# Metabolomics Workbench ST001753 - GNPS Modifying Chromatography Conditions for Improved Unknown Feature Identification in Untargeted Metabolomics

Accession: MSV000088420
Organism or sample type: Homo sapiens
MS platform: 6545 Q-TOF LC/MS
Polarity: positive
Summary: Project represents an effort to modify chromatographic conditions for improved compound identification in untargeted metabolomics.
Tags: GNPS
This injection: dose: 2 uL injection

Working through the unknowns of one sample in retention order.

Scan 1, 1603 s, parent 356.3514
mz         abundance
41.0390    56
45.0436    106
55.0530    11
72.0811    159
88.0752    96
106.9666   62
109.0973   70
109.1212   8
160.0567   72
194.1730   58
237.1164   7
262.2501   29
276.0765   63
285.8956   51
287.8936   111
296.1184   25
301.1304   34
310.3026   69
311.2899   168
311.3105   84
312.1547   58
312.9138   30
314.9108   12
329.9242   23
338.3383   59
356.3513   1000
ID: Likely formula C22H45NO2 ([M+H]+, ion C22H46NO2+).

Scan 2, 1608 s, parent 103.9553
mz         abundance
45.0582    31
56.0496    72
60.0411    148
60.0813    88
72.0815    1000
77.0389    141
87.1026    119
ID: No formula scored well. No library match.

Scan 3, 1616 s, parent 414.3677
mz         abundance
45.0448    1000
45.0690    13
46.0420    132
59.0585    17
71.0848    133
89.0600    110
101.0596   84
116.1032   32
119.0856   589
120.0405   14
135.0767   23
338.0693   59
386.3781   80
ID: Candidate ion formulas, none certain: C23H48N3O3+ (score 0.66, explains 81%). Top candidate: [M+H]+ of C23H47N3O3. If C23H48N3O3+: fragments: 119.0856 C9H11+, 101.0596 C5H9O2+, 71.0848 C5H11+. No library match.

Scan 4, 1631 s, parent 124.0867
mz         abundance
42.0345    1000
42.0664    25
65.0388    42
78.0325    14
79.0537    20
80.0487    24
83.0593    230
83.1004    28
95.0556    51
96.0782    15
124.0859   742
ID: Likely formula C6H9N3 ([M+H]+, ion C6H10N3+). (p = 0.83).
Assigned peaks: 42.0345 = C2H4N+ (loss of C4H6N2); 65.0388 = C5H5+ (loss of CH5N3); 83.0593 = C4H7N2+ (loss of C2H3N); 124.0859 = C6H10N3+ (precursor)
Ranked candidates for C6H9N3 [M+H]+: 2,4,6-trimethyl-1,3,5-triazine, Cc1nc(C)nc(C)n1, p=0.35; none of these, p=0.65

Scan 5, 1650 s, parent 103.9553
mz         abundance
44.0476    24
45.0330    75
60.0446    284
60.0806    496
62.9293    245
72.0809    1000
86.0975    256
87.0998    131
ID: No formula scored well. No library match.

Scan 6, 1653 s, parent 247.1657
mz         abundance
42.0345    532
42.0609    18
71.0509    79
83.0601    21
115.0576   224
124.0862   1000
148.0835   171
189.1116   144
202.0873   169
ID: Tentative composition C12H19N6+. This ion alone may not settle the call. (p = 0.88).
Assigned peaks: 42.0345 = C2H4N+; 124.0862 = C6H10N3+ (loss of C6H9N3)

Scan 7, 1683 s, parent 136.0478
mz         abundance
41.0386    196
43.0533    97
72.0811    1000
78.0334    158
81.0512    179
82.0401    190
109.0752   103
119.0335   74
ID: Composition C4H7N3NaO+; not identified further. This ion alone may not settle the call. Some main peaks are unassigned, so the spectrum may be mixed.

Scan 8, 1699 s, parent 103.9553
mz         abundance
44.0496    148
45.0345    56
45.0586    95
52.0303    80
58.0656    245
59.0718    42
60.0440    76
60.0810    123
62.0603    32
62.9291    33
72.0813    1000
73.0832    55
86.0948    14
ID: No formula scored well. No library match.

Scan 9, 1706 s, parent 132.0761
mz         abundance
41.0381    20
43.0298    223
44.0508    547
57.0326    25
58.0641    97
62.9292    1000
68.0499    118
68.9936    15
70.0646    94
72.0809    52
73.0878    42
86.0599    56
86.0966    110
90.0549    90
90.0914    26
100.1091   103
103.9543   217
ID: Tentative composition C4H10N3O2+. This ion alone may not settle the call. Some main peaks are unassigned, so the spectrum may be mixed.

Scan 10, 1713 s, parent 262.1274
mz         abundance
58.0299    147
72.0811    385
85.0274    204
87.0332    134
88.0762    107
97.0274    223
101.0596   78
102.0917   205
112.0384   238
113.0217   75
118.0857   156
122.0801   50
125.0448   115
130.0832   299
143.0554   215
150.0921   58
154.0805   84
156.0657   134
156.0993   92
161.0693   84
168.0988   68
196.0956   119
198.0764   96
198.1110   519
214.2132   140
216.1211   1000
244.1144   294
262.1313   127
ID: Composition C11H20NO6+; not identified further. (p = 1.00).
Assigned peaks: 72.0811 = C4H10N+ (loss of C7H10O6); 85.0274 = C4H5O2+ (loss of C7H15NO4); 88.0762 = C4H10NO+ (loss of C7H10O5); 97.0274 = C5H5O2+ (loss of C6H15NO4); 101.0596 = C5H9O2+ (loss of C6H11NO4); 102.0917 = C5H12NO+ (loss of C6H8O5); 112.0384 = C5H6NO2+ (loss of C6H14O4); 118.0857 = C5H12NO2+ (loss of C6H8O4); 122.0801 = C4H12NO3+ (loss of C7H8O3); 125.0448 = C3H9O5+ (loss of C8H11NO); 150.0921 = C9H12NO+ (loss of C2H8O5); 156.0657 = C7H10NO3+ (loss of C4H10O3); 196.0956 = C10H14NO3+ (loss of CH6O3); 198.0764 = C9H12NO4+ (loss of C2H8O2); 198.1110 = C10H16NO3+ (loss of CH2O2 + H2O)
Ranked candidates for C11H21NO7 [M+H-H2O]+: N-(1-Deoxy-1-fructosyl)valine, CC(C)C(NCC1(O)OC(CO)C(O)C1O)C(=O)O, p=0.15; CC(C)C(NCC(=O)C(O)C(O)C(O)CO)C(=O)O, p=0.10; N-(1-deoxy-fructopyranos-1-yl)-valine betaine, CC(C)C(NCC1(O)OCC(O)C(O)C1O)C(=O)O, p=0.04; none of these, p=0.71

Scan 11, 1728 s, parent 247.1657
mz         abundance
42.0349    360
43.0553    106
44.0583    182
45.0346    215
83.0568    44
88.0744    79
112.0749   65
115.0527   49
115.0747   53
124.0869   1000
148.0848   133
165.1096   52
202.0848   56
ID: Tentative composition C12H19N6+. This ion alone may not settle the call. (p = 0.84).
Assigned peaks: 124.0869 = C6H10N3+ (loss of C6H9N3)

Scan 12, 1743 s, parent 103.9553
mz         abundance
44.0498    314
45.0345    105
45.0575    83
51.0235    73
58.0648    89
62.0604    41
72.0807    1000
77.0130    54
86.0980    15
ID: No formula scored well. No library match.

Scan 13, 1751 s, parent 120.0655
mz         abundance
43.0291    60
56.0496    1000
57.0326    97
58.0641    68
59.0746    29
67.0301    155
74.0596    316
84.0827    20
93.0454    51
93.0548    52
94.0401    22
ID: Tentatively threonine, CC(O)C(N)C(=O)O (C4H9NO3, [M+H]+). Class: Carboxylic acids and derivatives. (p = 0.60).
Assigned peaks: 56.0496 = C3H6N+ (loss of CH2O2 + H2O); 57.0326 = C3H5O+ (loss of CH5NO2); 58.0641 = C3H8N+ (loss of CH2O3); 74.0596 = C3H8NO+ (loss of CH2O2); 93.0548 = C3H9O3+ (loss of HCN)
Ranked candidates for C4H9NO3 [M+H]+: threonine, CC(O)C(N)C(=O)O, p=0.60; N-(1,1-dihydroxypropan-2-yl)formamide, CC(NC=O)C(O)O, p=0.04; N-(1,2-dihydroxypropyl)formamide, CC(O)C(O)NC=O, p=0.03; none of these, p=0.33

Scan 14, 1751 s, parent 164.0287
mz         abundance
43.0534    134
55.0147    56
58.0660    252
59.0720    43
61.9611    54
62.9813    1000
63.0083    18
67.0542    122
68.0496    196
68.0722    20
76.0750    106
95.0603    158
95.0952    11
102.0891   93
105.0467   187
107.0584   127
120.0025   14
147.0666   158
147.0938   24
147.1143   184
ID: No formula scored well. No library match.

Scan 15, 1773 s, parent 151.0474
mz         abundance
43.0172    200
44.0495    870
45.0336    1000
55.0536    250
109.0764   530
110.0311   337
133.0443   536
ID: Low-mass fragments fit 55.0536 C4H7+, 45.0336 C2H5O+, 44.0495 C2H6N+, 43.0172 C2H3O+. No formula scored well. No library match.

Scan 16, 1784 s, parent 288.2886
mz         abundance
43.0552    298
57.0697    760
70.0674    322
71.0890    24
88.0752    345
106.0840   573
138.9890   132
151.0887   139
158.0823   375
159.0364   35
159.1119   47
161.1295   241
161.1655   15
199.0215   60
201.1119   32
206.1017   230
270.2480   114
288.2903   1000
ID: Composition C17H38NO2+; not identified further.

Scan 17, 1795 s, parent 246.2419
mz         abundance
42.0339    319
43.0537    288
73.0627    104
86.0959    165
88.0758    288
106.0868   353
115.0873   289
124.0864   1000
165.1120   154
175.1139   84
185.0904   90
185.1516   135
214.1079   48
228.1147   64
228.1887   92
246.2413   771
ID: Composition C14H32NO2+; not identified further.

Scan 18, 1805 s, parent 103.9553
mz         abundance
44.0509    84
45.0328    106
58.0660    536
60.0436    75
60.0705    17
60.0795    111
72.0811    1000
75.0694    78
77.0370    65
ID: No formula scored well. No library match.

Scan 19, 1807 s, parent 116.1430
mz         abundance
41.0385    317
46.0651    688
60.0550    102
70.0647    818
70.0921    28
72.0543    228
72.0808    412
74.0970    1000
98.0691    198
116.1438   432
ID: Likely formula C7H17N ([M+H]+, ion C7H18N+). Class: Organonitrogen compounds. (p = 0.76).
Assigned peaks: 41.0385 = C3H5+ (loss of C4H13N); 46.0651 = C2H8N+ (loss of C5H10); 72.0808 = C4H10N+ (loss of C3H8); 74.0970 = C4H12N+ (loss of C3H6); 116.1438 = C7H18N+ (precursor)
